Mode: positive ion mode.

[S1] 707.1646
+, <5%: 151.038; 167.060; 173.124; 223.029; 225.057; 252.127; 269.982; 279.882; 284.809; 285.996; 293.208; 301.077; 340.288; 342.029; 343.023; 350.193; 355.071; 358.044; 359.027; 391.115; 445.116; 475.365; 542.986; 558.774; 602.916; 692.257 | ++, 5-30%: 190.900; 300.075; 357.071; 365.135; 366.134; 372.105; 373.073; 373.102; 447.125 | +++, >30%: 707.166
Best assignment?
No confident match or formula. It comes off at 6.1 min.

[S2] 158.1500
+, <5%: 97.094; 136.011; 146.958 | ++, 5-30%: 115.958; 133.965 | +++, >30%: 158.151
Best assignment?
Likely inorganic or metal-containing ion. A better scan would help confirm this. (p = 0.78). It comes off at 6.4 min.

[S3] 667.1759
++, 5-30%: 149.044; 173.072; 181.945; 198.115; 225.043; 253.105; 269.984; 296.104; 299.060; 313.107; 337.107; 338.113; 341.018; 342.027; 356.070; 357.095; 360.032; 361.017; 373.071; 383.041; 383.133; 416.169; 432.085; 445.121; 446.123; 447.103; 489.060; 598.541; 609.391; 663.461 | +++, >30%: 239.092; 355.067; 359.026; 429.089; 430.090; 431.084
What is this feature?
Likely siloxane background ion. (p = 0.95). It comes off at 6.1 min.

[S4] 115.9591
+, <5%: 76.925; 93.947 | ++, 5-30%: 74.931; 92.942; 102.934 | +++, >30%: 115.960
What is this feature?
Likely inorganic or metal-containing ion. (p = 0.80). It comes off at 6.5 min.

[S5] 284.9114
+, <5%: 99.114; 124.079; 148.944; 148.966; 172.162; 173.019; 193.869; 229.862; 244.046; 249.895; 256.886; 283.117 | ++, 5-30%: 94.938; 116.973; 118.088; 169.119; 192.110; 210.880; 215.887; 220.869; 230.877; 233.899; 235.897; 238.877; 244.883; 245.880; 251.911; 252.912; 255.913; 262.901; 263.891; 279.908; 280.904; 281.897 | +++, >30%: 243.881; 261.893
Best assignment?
Likely inorganic or metal-containing ion. A better scan would help confirm this. (p = 0.78). It comes off at 6.6 min.

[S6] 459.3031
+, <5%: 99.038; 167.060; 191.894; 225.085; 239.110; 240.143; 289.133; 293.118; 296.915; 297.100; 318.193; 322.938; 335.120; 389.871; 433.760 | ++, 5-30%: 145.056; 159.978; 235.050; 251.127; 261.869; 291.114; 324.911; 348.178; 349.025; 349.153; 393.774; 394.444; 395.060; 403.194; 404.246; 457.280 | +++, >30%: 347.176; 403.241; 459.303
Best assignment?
Tentative composition C30H39N2O2+. A better scan would help confirm this. It comes off at 6.0 min.

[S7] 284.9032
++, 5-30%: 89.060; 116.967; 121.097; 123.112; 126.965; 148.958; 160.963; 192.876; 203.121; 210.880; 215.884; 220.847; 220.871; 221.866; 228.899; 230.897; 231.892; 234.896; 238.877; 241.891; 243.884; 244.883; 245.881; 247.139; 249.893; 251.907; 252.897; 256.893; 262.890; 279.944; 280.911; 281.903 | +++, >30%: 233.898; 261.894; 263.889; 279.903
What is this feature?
Likely inorganic or metal-containing ion. (p = 0.80). It comes off at 6.7 min.

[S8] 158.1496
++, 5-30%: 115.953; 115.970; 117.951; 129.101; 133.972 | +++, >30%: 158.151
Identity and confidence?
Likely inorganic or metal-containing ion. A better scan would help confirm this. (p = 0.71). It comes off at 6.0 min.

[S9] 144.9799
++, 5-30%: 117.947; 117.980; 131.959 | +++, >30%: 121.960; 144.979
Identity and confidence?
Likely inorganic or metal-containing ion. A better scan would help confirm this. (p = 0.77). It comes off at 6.8 min.

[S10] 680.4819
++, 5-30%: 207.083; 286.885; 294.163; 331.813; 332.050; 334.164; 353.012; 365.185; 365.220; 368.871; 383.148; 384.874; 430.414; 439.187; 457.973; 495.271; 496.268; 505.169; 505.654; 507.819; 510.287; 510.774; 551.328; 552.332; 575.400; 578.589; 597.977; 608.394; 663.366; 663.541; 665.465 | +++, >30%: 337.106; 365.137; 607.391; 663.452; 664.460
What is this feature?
[M+NH4]+ of C42H63O4P, probably Tris(2,4-di-tert-butylphenyl)phosphate, CC(C)(C)c1ccc(OP(=O)(Oc2ccc(C(C)(C)C)cc2C(C)(C)C)Oc2ccc(C(C)(C)C)cc2C(C)(C)C)c(C(C)(C)C)c1. Likely class: Organic phosphoric acids and derivatives. A better scan would help confirm this. (p = 0.72). It comes off at 6.3 min.
Possible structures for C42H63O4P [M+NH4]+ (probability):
72% Tris(2,4-di-tert-butylphenyl)phosphate, CC(C)(C)c1ccc(OP(=O)(Oc2ccc(C(C)(C)C)cc2C(C)(C)C)Oc2ccc(C(C)(C)C)cc2C(C)(C)C)c(C(C)(C)C)c1
28% not listed
Peaks:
365.220 C21H34O3P+
551.328 C34H48O4P+
607.391 C38H56O4P+ (C4H11N lost)
663.452 C42H64O4P+ (NH3 lost)

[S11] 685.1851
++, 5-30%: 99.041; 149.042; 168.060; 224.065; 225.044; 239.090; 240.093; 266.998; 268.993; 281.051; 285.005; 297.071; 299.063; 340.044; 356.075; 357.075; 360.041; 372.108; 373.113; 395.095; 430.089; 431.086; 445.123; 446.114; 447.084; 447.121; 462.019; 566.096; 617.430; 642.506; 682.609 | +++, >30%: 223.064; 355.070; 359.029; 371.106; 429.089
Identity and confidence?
Likely siloxane background ion. (p = 0.95). It comes off at 6.1 min.

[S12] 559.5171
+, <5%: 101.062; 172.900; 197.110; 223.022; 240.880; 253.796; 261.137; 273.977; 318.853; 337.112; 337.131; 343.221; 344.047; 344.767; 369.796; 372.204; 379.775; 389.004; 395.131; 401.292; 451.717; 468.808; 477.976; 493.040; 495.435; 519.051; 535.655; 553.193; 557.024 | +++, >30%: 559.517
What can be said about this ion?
Tentative composition C34H68N2NaO2+. This ion alone may not settle the call. It comes off at 6.0 min.

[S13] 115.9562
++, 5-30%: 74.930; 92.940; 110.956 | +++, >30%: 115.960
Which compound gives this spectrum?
Likely inorganic or metal-containing ion. A better scan would help confirm this. (p = 0.78). It comes off at 6.7 min.

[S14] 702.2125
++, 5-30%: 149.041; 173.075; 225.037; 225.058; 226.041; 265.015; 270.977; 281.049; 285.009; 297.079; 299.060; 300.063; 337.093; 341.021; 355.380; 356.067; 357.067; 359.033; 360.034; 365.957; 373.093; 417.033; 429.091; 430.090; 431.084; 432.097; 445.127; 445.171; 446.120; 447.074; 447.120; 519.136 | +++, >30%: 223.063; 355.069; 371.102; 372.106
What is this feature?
Likely siloxane background ion. (p = 0.95). It comes off at 6.1 min.

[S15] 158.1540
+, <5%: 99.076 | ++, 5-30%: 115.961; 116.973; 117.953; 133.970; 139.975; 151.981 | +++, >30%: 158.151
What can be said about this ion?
Likely inorganic or metal-containing ion. (p = 0.80). It comes off at 6.2 min.

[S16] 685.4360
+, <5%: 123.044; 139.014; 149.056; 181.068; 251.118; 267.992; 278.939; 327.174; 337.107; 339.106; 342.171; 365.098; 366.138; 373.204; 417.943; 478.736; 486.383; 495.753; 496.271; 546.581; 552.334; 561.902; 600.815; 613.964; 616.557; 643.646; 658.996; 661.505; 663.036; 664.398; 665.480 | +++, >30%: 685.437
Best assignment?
The ion is C42H63NaO4P+. This ion alone may not settle the call. It comes off at 6.3 min.

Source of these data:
Instrument: maXis
Run type: blank
Title: DrugMetabolism
